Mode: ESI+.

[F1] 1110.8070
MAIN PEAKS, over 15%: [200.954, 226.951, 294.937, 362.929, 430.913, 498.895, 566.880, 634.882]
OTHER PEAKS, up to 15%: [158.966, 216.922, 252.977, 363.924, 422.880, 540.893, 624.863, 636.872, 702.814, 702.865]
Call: Reads as salt cluster ion (C16H12O28F6Na15+). (p = 0.90). It comes off at 10.4 min.

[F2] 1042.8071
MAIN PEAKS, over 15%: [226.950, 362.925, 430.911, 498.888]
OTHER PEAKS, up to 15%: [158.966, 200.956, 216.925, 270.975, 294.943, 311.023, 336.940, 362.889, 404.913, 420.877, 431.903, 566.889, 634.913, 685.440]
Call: Tentative composition C64H109NNaO8+. This ion alone may not settle the call. Much of the strong signal is not assigned to this ion. It comes off at 10.0 min.

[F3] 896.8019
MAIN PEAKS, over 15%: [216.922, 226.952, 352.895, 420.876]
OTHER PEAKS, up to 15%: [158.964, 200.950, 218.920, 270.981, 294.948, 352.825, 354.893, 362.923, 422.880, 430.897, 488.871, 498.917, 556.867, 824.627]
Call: Reads as salt cluster ion (C12H12O24ClNa14+). (p = 0.59). It comes off at 10.1 min.

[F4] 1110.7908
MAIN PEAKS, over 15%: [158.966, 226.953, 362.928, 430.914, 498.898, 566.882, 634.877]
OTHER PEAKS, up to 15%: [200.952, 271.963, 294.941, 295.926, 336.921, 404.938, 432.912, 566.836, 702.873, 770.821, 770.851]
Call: Reads as salt cluster ion (C16H12O28F6Na15+). (p = 0.90). It comes off at 10.8 min.

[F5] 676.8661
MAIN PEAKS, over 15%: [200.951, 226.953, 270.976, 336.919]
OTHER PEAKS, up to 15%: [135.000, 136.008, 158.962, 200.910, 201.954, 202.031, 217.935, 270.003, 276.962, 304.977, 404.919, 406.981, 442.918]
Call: Reads as inorganic or metal-containing ion. (p = 0.80). It comes off at 10.6 min.

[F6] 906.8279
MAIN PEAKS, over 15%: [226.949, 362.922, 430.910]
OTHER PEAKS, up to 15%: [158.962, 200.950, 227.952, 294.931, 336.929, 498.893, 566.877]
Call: Reads as salt cluster ion (C13H13O26Na14+). (p = 0.90). It comes off at 10.7 min.

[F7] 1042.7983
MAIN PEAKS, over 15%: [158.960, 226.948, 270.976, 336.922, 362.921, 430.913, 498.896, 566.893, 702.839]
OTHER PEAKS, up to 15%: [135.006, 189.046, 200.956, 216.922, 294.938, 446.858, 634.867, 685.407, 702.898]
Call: Reads as salt cluster ion (C15H13O28F3Na15+). (p = 0.95). It comes off at 9.9 min.

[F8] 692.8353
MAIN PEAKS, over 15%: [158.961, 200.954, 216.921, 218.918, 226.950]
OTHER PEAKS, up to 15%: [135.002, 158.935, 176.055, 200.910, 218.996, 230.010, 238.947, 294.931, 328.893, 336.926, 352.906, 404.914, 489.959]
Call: Reads as inorganic or metal-containing ion. (p = 0.80). It comes off at 10.5 min.

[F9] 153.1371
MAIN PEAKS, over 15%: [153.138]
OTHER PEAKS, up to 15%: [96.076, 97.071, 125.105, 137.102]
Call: Tentative composition C9H17N2+. It comes off at 10.4 min.

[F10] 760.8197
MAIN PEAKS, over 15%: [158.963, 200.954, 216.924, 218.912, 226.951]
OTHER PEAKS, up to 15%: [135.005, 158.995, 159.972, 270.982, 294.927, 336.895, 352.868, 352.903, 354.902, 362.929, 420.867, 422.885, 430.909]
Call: Reads as salt cluster ion (C10H10O20ClNa12+). (p = 0.61). It comes off at 10.8 min.

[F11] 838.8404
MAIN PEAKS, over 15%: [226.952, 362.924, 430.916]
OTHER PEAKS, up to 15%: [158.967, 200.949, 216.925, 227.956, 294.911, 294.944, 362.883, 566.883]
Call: Reads as salt cluster ion (C12H8O20F6Na11+). (p = 0.89). It comes off at 10.1 min.

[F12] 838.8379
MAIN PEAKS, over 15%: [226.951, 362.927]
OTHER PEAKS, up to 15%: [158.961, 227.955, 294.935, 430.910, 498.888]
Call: Reads as salt cluster ion (C12H8O20F6Na11+). (p = 0.89). It comes off at 10.7 min.

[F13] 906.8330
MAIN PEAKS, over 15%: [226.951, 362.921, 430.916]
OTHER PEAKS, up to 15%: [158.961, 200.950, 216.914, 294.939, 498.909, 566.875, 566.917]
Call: Reads as salt cluster ion (C13H9O22F6Na12+). A better scan would help confirm this. (p = 0.78). It comes off at 10.1 min.

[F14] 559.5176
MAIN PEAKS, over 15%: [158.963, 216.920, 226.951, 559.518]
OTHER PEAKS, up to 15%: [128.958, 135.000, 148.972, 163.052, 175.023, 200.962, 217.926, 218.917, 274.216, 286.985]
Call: Reads as inorganic or metal-containing ion. (p = 0.80). It comes off at 9.8 min.

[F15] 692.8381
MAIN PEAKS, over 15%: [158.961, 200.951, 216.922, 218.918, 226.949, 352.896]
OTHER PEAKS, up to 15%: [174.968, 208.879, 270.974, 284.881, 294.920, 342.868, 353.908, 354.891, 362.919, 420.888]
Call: Reads as inorganic or metal-containing ion. (p = 0.80). It comes off at 10.0 min.

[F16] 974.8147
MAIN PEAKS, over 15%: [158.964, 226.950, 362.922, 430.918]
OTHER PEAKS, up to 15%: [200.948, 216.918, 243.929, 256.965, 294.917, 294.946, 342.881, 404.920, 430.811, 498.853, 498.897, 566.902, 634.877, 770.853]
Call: Tentative composition C63H108NO6+. A better scan would help confirm this. Much of the strong signal is not assigned to this ion. It comes off at 9.8 min.

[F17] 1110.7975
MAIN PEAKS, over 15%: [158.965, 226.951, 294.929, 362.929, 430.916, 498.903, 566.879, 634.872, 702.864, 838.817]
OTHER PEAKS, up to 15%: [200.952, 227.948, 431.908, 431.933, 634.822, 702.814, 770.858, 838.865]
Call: Reads as salt cluster ion (C16H12O28F6Na15+). (p = 0.90). It comes off at 10.8 min.

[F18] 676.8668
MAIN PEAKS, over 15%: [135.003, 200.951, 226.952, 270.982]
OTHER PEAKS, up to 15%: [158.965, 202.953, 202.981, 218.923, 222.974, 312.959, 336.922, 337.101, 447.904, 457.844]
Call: Reads as inorganic or metal-containing ion. (p = 0.80). It comes off at 10.5 min.

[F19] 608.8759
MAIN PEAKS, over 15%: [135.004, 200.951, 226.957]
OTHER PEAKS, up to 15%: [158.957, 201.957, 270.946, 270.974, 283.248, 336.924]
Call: Reads as inorganic or metal-containing ion. (p = 0.80). It comes off at 10.2 min.

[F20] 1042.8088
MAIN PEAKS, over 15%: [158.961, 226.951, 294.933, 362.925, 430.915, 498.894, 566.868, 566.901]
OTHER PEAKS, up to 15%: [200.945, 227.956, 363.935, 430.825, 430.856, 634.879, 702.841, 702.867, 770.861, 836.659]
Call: Reads as salt cluster ion (C15H11O26F6Na14+). (p = 0.94). It comes off at 10.6 min.

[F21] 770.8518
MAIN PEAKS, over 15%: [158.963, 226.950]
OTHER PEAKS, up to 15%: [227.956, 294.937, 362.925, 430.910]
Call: Reads as salt cluster ion (C11H7O18F6Na10+). A better scan would help confirm this. (p = 0.88). It comes off at 10.7 min.

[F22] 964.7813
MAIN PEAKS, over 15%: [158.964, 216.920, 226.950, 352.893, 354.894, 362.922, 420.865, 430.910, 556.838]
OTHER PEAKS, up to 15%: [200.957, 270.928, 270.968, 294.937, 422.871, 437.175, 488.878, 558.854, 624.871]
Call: Reads as salt cluster ion (C13H13O26ClNa15+). A better scan would help confirm this. (p = 0.71). It comes off at 10.2 min.

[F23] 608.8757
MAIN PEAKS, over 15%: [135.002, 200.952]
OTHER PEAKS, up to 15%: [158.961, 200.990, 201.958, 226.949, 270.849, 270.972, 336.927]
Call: Reads as inorganic or metal-containing ion. (p = 0.80). It comes off at 10.4 min.

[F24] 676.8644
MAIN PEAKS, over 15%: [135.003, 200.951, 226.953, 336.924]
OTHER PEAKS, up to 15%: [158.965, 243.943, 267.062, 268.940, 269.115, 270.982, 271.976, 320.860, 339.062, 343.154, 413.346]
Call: Reads as inorganic or metal-containing ion. (p = 0.80). It comes off at 10.7 min.

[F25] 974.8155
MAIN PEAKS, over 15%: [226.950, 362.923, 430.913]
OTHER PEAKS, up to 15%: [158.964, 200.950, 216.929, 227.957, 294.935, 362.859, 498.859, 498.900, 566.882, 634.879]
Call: Reads as salt cluster ion (C14H14O28Na15+). (p = 0.65). It comes off at 10.9 min.

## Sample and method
Source given for the study: animalia
Mass spectrometer: maXis
Preparation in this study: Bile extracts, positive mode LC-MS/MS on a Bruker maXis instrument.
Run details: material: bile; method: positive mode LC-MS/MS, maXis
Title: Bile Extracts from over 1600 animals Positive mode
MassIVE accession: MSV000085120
